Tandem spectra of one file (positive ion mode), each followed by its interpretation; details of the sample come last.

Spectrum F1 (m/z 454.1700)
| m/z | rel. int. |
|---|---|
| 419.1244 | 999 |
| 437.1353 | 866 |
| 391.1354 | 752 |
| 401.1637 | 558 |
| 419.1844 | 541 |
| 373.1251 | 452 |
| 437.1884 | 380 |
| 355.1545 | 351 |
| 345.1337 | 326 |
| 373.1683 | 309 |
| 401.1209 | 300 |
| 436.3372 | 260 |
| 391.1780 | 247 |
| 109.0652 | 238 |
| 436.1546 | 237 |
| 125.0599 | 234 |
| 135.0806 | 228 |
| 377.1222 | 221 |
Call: C21H28NO10+; most likely C21H24O10 as [M+NH4]+. No structure assigned. Retention 4.7 min.

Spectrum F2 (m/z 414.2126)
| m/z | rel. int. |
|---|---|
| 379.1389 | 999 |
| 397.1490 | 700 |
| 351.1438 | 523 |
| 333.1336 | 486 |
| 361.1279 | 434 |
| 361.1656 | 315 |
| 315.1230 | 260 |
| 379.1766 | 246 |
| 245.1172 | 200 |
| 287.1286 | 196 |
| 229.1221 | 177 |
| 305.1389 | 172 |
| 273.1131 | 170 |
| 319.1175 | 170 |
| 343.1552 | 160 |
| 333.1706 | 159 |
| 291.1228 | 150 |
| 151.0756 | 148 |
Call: C20H32NO8+; most likely C20H28O8 as [M+NH4]+. No structure assigned. Confidence 0.93. Retention 4.8 min.
Fragment ions: 151.0756 = C9H11O2+ | 287.1286 = C17H19O4+ | 305.1389 = C17H21O5+ | 315.1230 = C18H19O5+ (loss of C2H13NO3) | 319.1175 = C17H19O6+ (loss of C3H13NO2) | 333.1336 = C18H21O6+ (loss of C2H11NO2) | 333.1706 = C19H25O5+ (loss of CH7NO3) | 343.1552 = C20H23O5+ (loss of H9NO3) | 351.1438 = C18H23O7+ (loss of C2H9NO) | 361.1656 = C20H25O6+ (loss of 2 H2O + NH3) | 379.1766 = C20H27O7+ (loss of H2O + NH3)

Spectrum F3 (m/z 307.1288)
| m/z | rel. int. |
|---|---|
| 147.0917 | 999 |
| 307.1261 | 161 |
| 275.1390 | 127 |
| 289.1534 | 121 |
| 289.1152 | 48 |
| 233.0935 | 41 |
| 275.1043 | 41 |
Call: Ion formula probably C15H19N2O5+. Confidence 0.56. Retention 4.8 min.
Fragment ions: 147.0917 = C9H11N2+ | 307.1261 = precursor

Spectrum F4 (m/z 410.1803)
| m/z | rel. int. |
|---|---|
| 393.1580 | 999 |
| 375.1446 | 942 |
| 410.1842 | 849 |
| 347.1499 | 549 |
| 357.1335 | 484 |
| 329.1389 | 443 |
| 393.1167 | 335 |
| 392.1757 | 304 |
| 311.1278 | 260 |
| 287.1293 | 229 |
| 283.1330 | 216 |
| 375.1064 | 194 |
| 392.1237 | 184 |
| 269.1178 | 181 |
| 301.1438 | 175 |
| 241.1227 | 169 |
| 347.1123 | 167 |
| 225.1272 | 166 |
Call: Precursor loses H2O + NH3 to 375.1446. No formula scored well. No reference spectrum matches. Retention 4.6 min.

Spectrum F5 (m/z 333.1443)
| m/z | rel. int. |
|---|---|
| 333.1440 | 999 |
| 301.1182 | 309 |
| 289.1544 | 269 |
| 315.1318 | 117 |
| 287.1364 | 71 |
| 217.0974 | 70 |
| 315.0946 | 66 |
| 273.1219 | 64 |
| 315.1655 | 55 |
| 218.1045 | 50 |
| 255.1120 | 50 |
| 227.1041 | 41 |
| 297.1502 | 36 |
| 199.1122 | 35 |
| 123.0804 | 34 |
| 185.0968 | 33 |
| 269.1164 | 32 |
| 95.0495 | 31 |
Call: Ion formula probably C17H21N2O5+. Confidence 0.59. Retention 4.7 min.
Fragment ions: 95.0495 = C6H7O+ | 185.0968 = C13H13O+ | 199.1122 = C14H15O+ | 217.0974 = C12H13N2O2+ | 218.1045 = C12H14N2O2+• | 289.1544 = C16H21N2O3+ (loss of CO2) | 301.1182 = C16H17N2O4+ (loss of CH4O) | 333.1440 = precursor

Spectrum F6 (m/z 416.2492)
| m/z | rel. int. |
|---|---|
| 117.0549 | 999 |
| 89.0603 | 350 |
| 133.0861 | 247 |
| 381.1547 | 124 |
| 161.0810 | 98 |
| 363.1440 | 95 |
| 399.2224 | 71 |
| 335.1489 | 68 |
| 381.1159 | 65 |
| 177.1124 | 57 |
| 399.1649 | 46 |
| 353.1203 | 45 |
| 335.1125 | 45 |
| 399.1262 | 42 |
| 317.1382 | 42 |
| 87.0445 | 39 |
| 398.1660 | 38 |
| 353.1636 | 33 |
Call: Tentatively COC(=O)COCCOCCOCCOCCOCCOCCOCCO or a related isomer (C17H34O10, [M+NH4]+). Class: Carboxylic acids and derivatives. Confidence 0.52. Retention 4.8 min.
Fragment ions: 89.0603 = C4H9O2+ | 117.0549 = C5H9O3+ | 161.0810 = C7H13O4+ | 177.1124 = C8H17O4+ | 399.2224 = C17H35O10+ (loss of NH3)
Candidates for C17H34O10 [M+NH4]+, with the chance of each: COC(=O)COCCOCCOCCOCCOCCOCCOCCO: 0.38 | not listed: 0.62

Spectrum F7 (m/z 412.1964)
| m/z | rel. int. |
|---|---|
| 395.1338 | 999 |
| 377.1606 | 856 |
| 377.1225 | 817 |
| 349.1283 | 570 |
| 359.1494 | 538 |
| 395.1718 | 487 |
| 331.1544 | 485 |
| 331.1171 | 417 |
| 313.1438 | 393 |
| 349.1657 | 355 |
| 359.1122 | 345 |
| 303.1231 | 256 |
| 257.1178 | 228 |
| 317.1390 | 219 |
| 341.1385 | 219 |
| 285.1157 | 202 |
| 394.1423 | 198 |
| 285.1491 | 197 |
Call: C20H30NO8+; most likely C20H26O8 as [M+NH4]+. No structure assigned. Confidence 0.95. Retention 4.7 min.
Fragment ions: 285.1491 = C18H21O3+ | 303.1231 = C17H19O5+ | 313.1438 = C19H21O4+ (loss of CH9NO4) | 317.1390 = C18H21O5+ (loss of C2H9NO3) | 331.1171 = C18H19O6+ (loss of C2H11NO2) | 331.1544 = C19H23O5+ (loss of CH7NO3) | 341.1385 = C20H21O5+ (loss of H9NO3) | 349.1283 = C18H21O7+ (loss of C2H9NO) | 349.1657 = C19H25O6+ (loss of CH5NO2) | 359.1494 = C20H23O6+ (loss of 2 H2O + NH3) | 377.1606 = C20H25O7+ (loss of H2O + NH3) | 395.1718 = C20H27O8+ (loss of NH3)

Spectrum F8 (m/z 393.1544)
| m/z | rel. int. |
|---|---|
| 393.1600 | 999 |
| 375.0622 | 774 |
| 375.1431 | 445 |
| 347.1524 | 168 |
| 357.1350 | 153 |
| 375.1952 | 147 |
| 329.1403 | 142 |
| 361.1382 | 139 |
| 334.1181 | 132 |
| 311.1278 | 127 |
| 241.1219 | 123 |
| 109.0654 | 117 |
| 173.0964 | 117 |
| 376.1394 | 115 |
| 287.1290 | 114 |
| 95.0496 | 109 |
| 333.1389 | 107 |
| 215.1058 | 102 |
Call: Precursor loses 2 H2O to 357.1350. By mass alone: 109.0654 C7H9O+, 95.0496 C6H7O+. No formula scored well. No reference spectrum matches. Retention 4.8 min.

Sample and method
Source given for the study: environmental samples
MS platform: Q Exactive
Preparation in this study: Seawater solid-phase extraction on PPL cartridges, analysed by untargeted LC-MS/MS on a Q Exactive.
Extract: PPL solid-phase extraction
Material: coastal sea water DOM
Title: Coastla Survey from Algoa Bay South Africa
